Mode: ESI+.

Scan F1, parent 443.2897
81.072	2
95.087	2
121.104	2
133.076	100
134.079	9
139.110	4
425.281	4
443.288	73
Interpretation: Fragments with one fitting formula: 133.076 C8H9N2+. Candidate ion formulas, none certain: C26H39N2O4+ (score 0.88, explains 42%). Top candidate: [M+H]+ of C26H38N2O4. It comes off at 5.4 min.

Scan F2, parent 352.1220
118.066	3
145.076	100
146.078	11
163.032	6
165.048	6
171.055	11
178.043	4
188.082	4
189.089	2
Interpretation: Fragments with one fitting formula: 145.076 C9H9N2+. Candidate ion formulas, none certain: C18H18N5OS+ (score 0.16, explains 87%). It comes off at 3.7 min.

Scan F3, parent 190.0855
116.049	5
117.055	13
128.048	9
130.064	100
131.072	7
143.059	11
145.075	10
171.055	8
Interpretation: Precursor loses C2H4O2 to 130.064. Fragments with one fitting formula: 117.055 C5H9O3+. It comes off at 4.0 min.

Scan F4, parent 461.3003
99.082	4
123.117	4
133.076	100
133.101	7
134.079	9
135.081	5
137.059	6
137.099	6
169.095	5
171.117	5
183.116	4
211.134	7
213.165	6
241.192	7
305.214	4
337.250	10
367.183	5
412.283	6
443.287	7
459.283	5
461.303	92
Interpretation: Fragments with one fitting formula: 133.101 C10H13+, 133.076 C8H9N2+. It comes off at 4.9 min.

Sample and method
Sample origin: Rhinoceros unicornis
Mass spectrometer: maXis
Study design: Serum metabolomes of three rhinoceros species (black, greater one-horned, southern white) were profiled by untargeted LC-MS/MS. Serum was analysed undigested and after in vitro digestion, with blanks, pools and standards as controls.
Preparation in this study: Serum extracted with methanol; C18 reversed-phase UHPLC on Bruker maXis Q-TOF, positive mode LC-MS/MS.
Treatment: digested
Material: serum
Extract: methanol
Study: SD Zoo - Rhino serum - 2020
Keywords: Rhino, serum metabolome
